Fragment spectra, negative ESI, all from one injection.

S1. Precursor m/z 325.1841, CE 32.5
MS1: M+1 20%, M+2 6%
130.039 1
144.961 1
183.011 10 C8H7O3S-
216.833 1
286.010 1
303.104 1
325.184 100 C18H29O3S- (precursor)
What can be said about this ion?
Tentative composition C18H29O3S-. Estimated probability 0.62. Retention 191 s.
Candidates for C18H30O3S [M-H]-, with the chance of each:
  30% Dodecylbenzenesulfonic acid, CCCCCCCCCCCCc1ccc(S(=O)(=O)O)cc1
  4% 4-dodecan-3-ylbenzenesulfonic acid, CCCCCCCCCC(CC)c1ccc(S(=O)(=O)O)cc1
  66% none of these

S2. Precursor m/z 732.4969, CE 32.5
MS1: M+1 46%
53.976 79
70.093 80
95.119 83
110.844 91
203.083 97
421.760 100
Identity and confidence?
Tentative composition C42H71NO7P-. This ion alone may not settle the call. Much of the strong signal is not assigned to this ion. Retention 192 s.

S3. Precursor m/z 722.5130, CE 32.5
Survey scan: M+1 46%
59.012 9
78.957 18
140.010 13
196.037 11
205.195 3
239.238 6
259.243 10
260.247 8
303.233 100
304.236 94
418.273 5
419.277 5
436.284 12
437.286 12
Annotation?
Likely formula C41H74NO7P ([M-H]-, ion C41H73NO7P-). Retention 195 s.

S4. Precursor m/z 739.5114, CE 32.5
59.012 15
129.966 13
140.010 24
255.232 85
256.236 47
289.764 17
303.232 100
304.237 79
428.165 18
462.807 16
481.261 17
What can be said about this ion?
Ion formula C41H73NO8P-; adduct and structure open. What was isolated is the M+1 isotope of that ion. Retention 195 s.

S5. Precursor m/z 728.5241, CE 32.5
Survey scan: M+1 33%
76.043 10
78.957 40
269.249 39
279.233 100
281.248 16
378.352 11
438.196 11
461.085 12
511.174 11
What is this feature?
Ion formula C40H75NO8P-; adduct and structure open. This scan alone may not settle the call. Retention 197 s.

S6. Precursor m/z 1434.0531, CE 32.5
140.010 3
186.780 1
255.233 31 C16H31O2-
255.260 1
281.249 100 C18H33O2-
403.908 1
443.321 1
452.279 4
716.524 17
1140.781 1
Identity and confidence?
Likely the lipid PE 34:1 (C39H76NO8P, [2M-H]-). This ion alone may not settle the call. Estimated probability 0.87. Retention 198 s.

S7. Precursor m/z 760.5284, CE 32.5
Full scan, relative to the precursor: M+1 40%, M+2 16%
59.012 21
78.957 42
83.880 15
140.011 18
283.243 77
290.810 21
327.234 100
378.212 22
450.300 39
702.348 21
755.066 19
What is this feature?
Ion formula C44H75NO7P-; adduct and structure open. Retention 198 s.

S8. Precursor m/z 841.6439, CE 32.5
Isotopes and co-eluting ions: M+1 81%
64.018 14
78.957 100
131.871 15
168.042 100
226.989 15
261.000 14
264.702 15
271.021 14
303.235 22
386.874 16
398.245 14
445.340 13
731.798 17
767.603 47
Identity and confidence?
Likely formula C45H87N2O6P ([M+CH3COO]-, ion C47H90N2O8P-). Retention 198 s.

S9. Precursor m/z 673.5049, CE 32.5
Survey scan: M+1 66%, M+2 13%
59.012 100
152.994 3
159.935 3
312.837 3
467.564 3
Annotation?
Tentative composition C41H69O7-. Much of the strong signal is not assigned to this ion. Retention 200 s.

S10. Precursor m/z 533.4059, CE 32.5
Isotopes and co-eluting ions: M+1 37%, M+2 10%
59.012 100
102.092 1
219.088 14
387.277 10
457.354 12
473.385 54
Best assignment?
Ranked ion formulas (unconfirmed): C30H53N4O4- (score 0.10, explains 100%). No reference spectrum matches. Retention 201 s.

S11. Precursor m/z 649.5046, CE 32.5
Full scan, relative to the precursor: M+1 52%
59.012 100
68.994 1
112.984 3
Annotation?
Tentative composition C39H69O7-. Much of the strong signal is not assigned to this ion. Retention 201 s.

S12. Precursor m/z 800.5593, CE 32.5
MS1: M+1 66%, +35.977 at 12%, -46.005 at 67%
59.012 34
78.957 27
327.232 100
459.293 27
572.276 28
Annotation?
Tentative composition C47H79NO7P-. This scan alone may not settle the call. Retention 202 s.

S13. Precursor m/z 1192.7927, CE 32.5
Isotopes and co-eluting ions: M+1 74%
89.023 92
101.023 89
113.023 50 C5H5O3-
119.033 36
143.034 40
161.045 70 C6H9O5-
179.055 100 C6H11O6-
221.066 95 C8H13O7-
263.077 27 C10H15O8-
390.374 14
646.612 32
808.667 57 C48H90NO8-
970.726 14
1132.769 33 C60H110NO18-
Best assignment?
[M+CH3COO]- of C60H111NO18; a weak lead is iGb3Cer d18:1/24:1, CCCCCCCCC=CCCCCCCCCCCCCCC(=O)NC(COC1OC(CO)C(OC2OC(CO)C(O)C(OC3OC(CO)C(O)C(O)C3O)C2O)C(O)C1O)C(O)C=CCCCCCCCCCCCCC or something close to it. Likely class: Sphingolipids. Estimated probability 0.52. Retention 203 s.

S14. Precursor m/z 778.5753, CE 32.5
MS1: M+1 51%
59.012 2
78.957 7
140.011 6 C2H7NO4P-
196.037 5 C5H11NO5P-
267.269 3
287.274 4
329.249 1
331.264 100 C22H35O2-
359.295 1
446.305 4
464.314 8 C23H47NO6P-
778.575 1 C45H81NO7P- (precursor)
Best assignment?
A weak lead: PE O-40:5, C45H82NO7P, [M-H]-. Estimated probability 0.52. Retention 205 s.

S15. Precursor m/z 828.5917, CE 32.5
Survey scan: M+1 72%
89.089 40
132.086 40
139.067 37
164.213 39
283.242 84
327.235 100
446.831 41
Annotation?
Tentative composition C49H83NO7P-. Retention 207 s.

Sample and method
Organism or sample type: Homo sapiens
Instrument: Thermo Q Exactive Orbitrap
Study design: Untargeted lipidomics of whole blood from patients with maple syrup urine disease (MSUD), MSUD patients after liver transplantation, and healthy controls. The study asks how blood lipid profiles differ between these groups.
Clinical group: maple syrup urine disease
Extract: methanol
Method: reversed-phase C18, negative mode
Material: whole blood
Run details: sample source: Whole blood
Study: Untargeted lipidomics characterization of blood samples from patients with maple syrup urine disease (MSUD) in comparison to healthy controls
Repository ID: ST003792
